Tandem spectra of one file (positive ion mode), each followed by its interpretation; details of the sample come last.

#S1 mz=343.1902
59.050/54% <C3H7O+>
69.070/7% <C5H9+>
79.055/7% <C6H7+>
81.070/10% <C6H9+>
93.070/8% <C7H9+>
95.086/11% <C7H11+>
101.060/18% <C5H9O2+>
109.101/7% <C8H13+>
119.086/10% <C9H11+>
121.102/9% <C9H13+>
129.055/58% <C6H9O3+>
145.101/10% <C11H13+>
147.080/8% <C10H11O+>
157.101/8% <C12H13+>
171.117/10% <C13H15+>
185.132/7% <C14H17+>
195.117/12% <C15H15+>
199.112/7% <C14H15O+>
209.132/8% <C16H17+>
223.148/13% <C17H19+>
237.127/9% <C17H17O+>
241.122/100% <C16H17O2+>
265.158/10%
269.153/12%
283.133/8% <C18H19O3+>
283.168/20%
311.164/65% <C20H23O3+>
343.188/33% <precursor>
Identity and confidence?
Ion C21H27O4+, likely [M+H]+ of C21H26O4; structure open. tR 611 s.

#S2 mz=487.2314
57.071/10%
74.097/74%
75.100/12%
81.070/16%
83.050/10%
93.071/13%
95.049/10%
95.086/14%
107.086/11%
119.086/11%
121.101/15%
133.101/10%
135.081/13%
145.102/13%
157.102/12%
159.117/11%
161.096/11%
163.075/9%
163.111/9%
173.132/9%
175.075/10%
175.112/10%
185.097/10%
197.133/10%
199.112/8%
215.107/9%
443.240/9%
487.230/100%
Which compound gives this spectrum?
Small ions: 173.132 C13H17+, 163.111 C11H15O+, 161.096 C11H13O+, 159.117 C12H15+, 157.102 C12H13+, 145.102 C11H13+, 135.081 C9H11O+, 121.101 C9H13+, 119.086 C9H11+, 107.086 C8H11+, 95.086 C7H11+, 95.049 C6H7O+, 93.071 C7H9+, 83.050 C5H7O+, 81.070 C6H9+, 74.097 C4H12N+. tR 576 s.

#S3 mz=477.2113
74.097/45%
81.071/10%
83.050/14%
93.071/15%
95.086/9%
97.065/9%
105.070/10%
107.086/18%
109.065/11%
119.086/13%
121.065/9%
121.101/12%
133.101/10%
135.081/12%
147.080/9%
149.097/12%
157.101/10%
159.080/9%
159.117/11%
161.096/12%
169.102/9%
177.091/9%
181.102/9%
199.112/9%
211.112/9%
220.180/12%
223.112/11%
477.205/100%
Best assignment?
Small ions: 169.102 C13H13+, 159.117 C12H15+, 157.101 C12H13+, 149.097 C10H13O+, 135.081 C9H11O+, 133.101 C10H13+, 121.101 C9H13+, 121.065 C8H9O+, 119.086 C9H11+, 109.065 C7H9O+, 107.086 C8H11+, 105.070 C8H9+, 97.065 C6H9O+, 95.086 C7H11+, 83.050 C5H7O+, 74.097 C4H12N+. tR 560 s.

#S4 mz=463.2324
74.097/26%
81.070/9% <C6H9+>
89.060/29% <C4H9O2+>
91.055/9% <C7H7+>
93.070/11% <C7H9+>
95.086/9% <C7H11+>
105.070/100% <C8H9+>
107.086/17% <C8H11+>
109.065/11% <C7H9O+>
119.086/14% <C9H11+>
121.065/29% <C8H9O+>
121.102/10% <C9H13+>
123.080/10% <C8H11O+>
131.085/12% <C10H11+>
133.101/9% <C10H13+>
135.080/10% <C9H11O+>
137.095/11% <C9H13O+>
147.081/12% <C10H11O+>
159.117/12% <C12H15+>
175.111/10% <C12H15O+>
187.111/9% <C13H15O+>
215.108/11% <C14H15O2+>
217.240/34%
297.147/9%
303.325/10%
325.182/10%
329.175/10% <C20H25O4+>
463.234/28% <precursor>
Best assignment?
Ion formula probably C25H35O8+. tR 553 s.

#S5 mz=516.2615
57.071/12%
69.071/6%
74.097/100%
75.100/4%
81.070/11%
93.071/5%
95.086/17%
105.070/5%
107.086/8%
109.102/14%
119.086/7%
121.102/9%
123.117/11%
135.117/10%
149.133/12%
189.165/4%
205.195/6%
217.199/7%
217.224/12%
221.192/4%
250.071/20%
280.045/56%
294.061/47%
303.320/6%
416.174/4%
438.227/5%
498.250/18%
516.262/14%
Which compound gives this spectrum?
Small ions: 149.133 C11H17+, 135.117 C10H15+, 123.117 C9H15+, 121.102 C9H13+, 119.086 C9H11+, 109.102 C8H13+, 107.086 C8H11+, 95.086 C7H11+, 81.070 C6H9+. tR 621 s.

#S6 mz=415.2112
69.071/14% <C5H9+>
74.097/35%
81.070/19% <C6H9+>
83.050/16% <C5H7O+>
93.070/19% <C7H9+>
95.086/29% <C7H11+>
105.070/16% <C8H9+>
107.086/26% <C8H11+>
109.065/16% <C7H9O+>
109.101/15% <C8H13+>
119.086/22% <C9H11+>
121.101/16% <C9H13+>
133.101/17% <C10H13+>
135.080/18% <C9H11O+>
145.101/18% <C11H13+>
149.095/17% <C10H13O+>
157.101/17% <C12H13+>
171.117/18% <C13H15+>
173.096/18% <C12H13O+>
185.096/16% <C13H13O+>
187.112/15% <C13H15O+>
199.111/15% <C14H15O+>
211.111/15% <C15H15O+>
281.153/16%
295.168/18%
337.180/16% <C22H25O3+>
355.189/15%
415.213/100% <precursor>
Best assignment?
Ion formula probably C24H31O6+. tR 577 s.

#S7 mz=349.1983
69.070/14% <C5H9+>
81.070/17% <C6H9+>
93.070/18% <C7H9+>
95.086/23% <C7H11+>
107.086/22% <C8H11+>
109.101/15% <C8H13+>
119.085/18% <C9H11+>
121.102/20% <C9H13+>
131.086/13% <C10H11+>
133.101/14% <C10H13+>
135.080/17% <C9H11O+>
145.101/18% <C11H13+>
147.080/13% <C10H11O+>
147.117/14% <C11H15+>
149.096/15% <C10H13O+>
159.117/21% <C12H15+>
161.096/16% <C11H13O+>
173.096/15% <C12H13O+>
187.111/16% <C13H15O+>
197.132/17% <C15H17+>
215.143/13% <C15H19O+>
217.087/31%
229.122/15% <C15H17O2+>
229.158/15%
243.138/13% <C16H19O2+>
257.153/23% <C17H21O2+>
271.168/15% <C16H24NaO2+>
349.200/100% <precursor>
Best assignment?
Ion formula probably C18H30NaO5+. This ion alone may not settle the call. tR 597 s.

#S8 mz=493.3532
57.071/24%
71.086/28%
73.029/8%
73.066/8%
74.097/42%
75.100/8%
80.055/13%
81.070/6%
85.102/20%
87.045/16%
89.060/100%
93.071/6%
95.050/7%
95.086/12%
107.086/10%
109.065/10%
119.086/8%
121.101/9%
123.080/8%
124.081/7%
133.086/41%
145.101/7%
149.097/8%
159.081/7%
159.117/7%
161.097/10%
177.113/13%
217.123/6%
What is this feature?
Small ions: 159.117 C12H15+, 149.097 C10H13O+, 145.101 C11H13+, 133.086 C6H13O3+, 123.080 C8H11O+, 121.101 C9H13+, 119.086 C9H11+, 109.065 C7H9O+, 107.086 C8H11+, 95.086 C7H11+, 95.050 C6H7O+, 89.060 C4H9O2+, 87.045 C4H7O2+, 85.102 C6H13+, 81.070 C6H9+, 74.097 C4H12N+, 73.029 C3H5O2+, 71.086 C5H11+. tR 581 s.

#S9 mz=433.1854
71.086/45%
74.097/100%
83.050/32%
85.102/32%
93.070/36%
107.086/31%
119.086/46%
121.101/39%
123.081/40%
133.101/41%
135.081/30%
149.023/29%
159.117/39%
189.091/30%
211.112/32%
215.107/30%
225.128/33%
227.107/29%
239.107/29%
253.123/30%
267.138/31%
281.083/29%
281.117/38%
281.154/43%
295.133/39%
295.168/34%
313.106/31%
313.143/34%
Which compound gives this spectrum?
Mass differences fit C6H12O6 to 253.123. Small ions: 159.117 C12H15+, 135.081 C9H11O+, 133.101 C10H13+, 123.081 C8H11O+, 121.101 C9H13+, 119.086 C9H11+, 107.086 C8H11+, 93.070 C7H9+, 85.102 C6H13+, 83.050 C5H7O+, 71.086 C5H11+. tR 519 s.

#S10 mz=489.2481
57.070/23% <C4H9+>
74.097/100%
81.070/21% <C6H9+>
83.050/20% <C5H7O+>
93.070/16% <C7H9+>
95.049/23% <C6H7O+>
95.086/24% <C7H11+>
105.070/24% <C8H9+>
107.086/21% <C8H11+>
109.065/16% <C7H9O+>
119.085/26% <C9H11+>
121.065/16% <C8H9O+>
121.101/20% <C9H13+>
135.080/26% <C9H11O+>
135.117/17% <C10H15+>
145.101/20% <C11H13+>
147.081/21% <C10H11O+>
149.096/17% <C10H13O+>
157.101/22% <C12H13+>
159.080/16% <C11H11O+>
159.117/18% <C12H15+>
161.096/18% <C11H13O+>
171.117/18% <C13H15+>
173.095/19%
173.132/18% <C13H17+>
187.112/18% <C13H15O+>
201.091/16% <C13H13O2+>
217.866/42%
Which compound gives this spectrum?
Ion formula probably C27H37O8+. tR 566 s.

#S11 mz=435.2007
74.097/31%
81.070/12% <C6H9+>
93.070/12% <C7H9+>
95.086/15% <C7H11+>
105.070/10% <C8H9+>
107.086/17% <C8H11+>
109.065/13% <C7H9O+>
119.086/15% <C9H11+>
121.101/12% <C9H13+>
131.086/11% <C10H11+>
157.101/14% <C12H13+>
159.080/13% <C11H11O+>
183.116/11%
197.132/11%
199.112/10% <C14H15O+>
211.112/12% <C15H15O+>
213.127/13% <C15H17O+>
227.107/11% <C15H15O2+>
229.122/11% <C15H17O2+>
237.128/11% <C17H17O+>
241.123/13% <C16H17O2+>
255.137/16%
269.154/11% <C18H21O2+>
283.133/16% <C18H19O3+>
297.149/13% <C19H21O3+>
325.142/16%
343.155/13% <C20H23O5+>
435.200/100% <precursor>
Annotation?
Ion C23H31O8+, likely [M+H]+ of C23H30O8; structure open. tR 542 s.

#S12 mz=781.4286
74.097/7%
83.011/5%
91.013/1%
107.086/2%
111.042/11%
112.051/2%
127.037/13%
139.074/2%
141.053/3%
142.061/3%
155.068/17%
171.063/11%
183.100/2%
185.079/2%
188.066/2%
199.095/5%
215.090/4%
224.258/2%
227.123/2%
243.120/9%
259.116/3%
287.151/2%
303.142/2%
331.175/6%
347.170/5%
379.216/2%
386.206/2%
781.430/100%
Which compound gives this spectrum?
Small ions: 142.061 C5H8N3O2+, 112.051 C4H6N3O+, 107.086 C8H11+. tR 630 s.

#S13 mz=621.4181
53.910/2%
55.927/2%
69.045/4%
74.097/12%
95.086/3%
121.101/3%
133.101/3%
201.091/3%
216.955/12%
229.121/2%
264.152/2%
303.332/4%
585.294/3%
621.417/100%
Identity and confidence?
Ion formula probably C30H62NaO11+. This ion alone may not settle the call. tR 593 s.

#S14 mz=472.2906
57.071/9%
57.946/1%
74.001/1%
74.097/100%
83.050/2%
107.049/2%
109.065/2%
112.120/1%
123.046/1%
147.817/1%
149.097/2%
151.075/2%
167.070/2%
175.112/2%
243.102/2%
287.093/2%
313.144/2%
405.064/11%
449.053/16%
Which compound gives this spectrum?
Candidate ion formulas, none certain: C24H42NO8+ 0.53. Small ions: 74.097 C4H12N+. tR 516 s.

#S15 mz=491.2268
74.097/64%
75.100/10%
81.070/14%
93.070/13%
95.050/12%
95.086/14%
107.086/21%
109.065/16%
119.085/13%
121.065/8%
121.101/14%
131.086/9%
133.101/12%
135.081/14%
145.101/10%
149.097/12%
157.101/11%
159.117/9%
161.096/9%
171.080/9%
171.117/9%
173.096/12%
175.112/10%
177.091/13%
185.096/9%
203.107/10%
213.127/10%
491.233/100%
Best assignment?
Small ions: 171.117 C13H15+, 161.096 C11H13O+, 159.117 C12H15+, 149.097 C10H13O+, 135.081 C9H11O+, 133.101 C10H13+, 131.086 C10H11+, 121.101 C9H13+, 121.065 C8H9O+, 119.085 C9H11+, 109.065 C7H9O+, 107.086 C8H11+, 95.086 C7H11+, 95.050 C6H7O+, 93.070 C7H9+, 81.070 C6H9+. tR 560 s.

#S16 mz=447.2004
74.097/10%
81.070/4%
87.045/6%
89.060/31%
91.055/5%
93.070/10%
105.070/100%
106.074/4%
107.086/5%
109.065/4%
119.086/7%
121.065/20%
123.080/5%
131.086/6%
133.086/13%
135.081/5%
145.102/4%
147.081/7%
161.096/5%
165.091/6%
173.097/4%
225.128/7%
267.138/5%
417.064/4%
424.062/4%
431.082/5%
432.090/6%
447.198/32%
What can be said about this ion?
Candidate ion formulas, none certain: C24H31O8+ 0.17. Small ions: 165.091 C10H13O2+, 133.086 C6H13O3+, 131.086 C10H11+, 123.080 C8H11O+, 121.065 C8H9O+, 119.086 C9H11+, 107.086 C8H11+, 105.070 C8H9+, 93.070 C7H9+, 89.060 C4H9O2+, 87.045 C4H7O2+, 74.097 C4H12N+. tR 549 s.

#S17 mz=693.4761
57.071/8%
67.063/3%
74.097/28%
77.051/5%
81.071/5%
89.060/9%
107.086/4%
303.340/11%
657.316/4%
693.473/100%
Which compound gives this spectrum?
Small ions: 107.086 C8H11+, 89.060 C4H9O2+, 74.097 C4H12N+. tR 625 s.

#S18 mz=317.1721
69.070/6% <C5H9+>
81.070/7% <C6H9+>
93.070/6% <C7H9+>
95.086/11% <C7H11+>
105.070/6% <C8H9+>
107.086/9% <C8H11+>
109.065/5% <C7H9O+>
109.102/10% <C8H13+>
119.086/8% <C9H11+>
121.101/5% <C9H13+>
131.086/5% <C10H11+>
133.101/7% <C10H13+>
145.101/7% <C11H13+>
147.117/6% <C11H15+>
159.117/6% <C12H15+>
161.096/5% <C11H13O+>
169.101/5% <C13H13+>
173.095/5%
173.133/6% <C13H17+>
197.132/7% <C15H17+>
201.127/7%
215.107/6% <C14H15O2+>
239.178/6%
243.138/6% <C16H19O2+>
257.154/7% <C17H21O2+>
257.189/15%
285.185/20%
317.172/100% <precursor>
What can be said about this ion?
Ion formula probably C17H26NaO4+. tR 618 s.
Structure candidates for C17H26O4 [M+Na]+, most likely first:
  11% Phytuberin, CC(=O)OC(C)(C)C1CCC2(C)COC3(C)C=COC23C1
  89% not listed

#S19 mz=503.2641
69.034/16% <C4H5O+>
69.070/15% <C5H9+>
74.097/100%
81.070/18% <C6H9+>
89.060/16%
93.071/14% <C7H9+>
95.086/20% <C7H11+>
105.070/16% <C8H9+>
107.086/24% <C8H11+>
109.065/16% <C7H9O+>
119.086/24% <C9H11+>
123.081/17% <C8H11O+>
131.086/16% <C10H11+>
133.102/18% <C10H13+>
135.117/17% <C10H15+>
145.101/19% <C11H13+>
159.080/14% <C11H11O+>
161.096/15% <C11H13O+>
175.112/15% <C12H15O+>
185.131/13%
187.112/13% <C13H15O+>
189.091/16% <C12H13O2+>
193.086/15% <C11H13O3+>
201.091/18% <C13H13O2+>
211.111/14% <C15H15O+>
218.844/25%
241.123/14% <C16H17O2+>
263.144/15% <C19H19O+>
Which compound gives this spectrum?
Ion formula probably C28H39O8+. tR 578 s.

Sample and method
Source given for the study: environmental samples
MS platform: Q Exactive HF
Preparation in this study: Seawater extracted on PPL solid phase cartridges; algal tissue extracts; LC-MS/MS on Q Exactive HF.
Extract: PPL solid phase extraction
Setting: kelp forest site 1
Water position: Mid_water
Material: seawater dissolved organic matter
Data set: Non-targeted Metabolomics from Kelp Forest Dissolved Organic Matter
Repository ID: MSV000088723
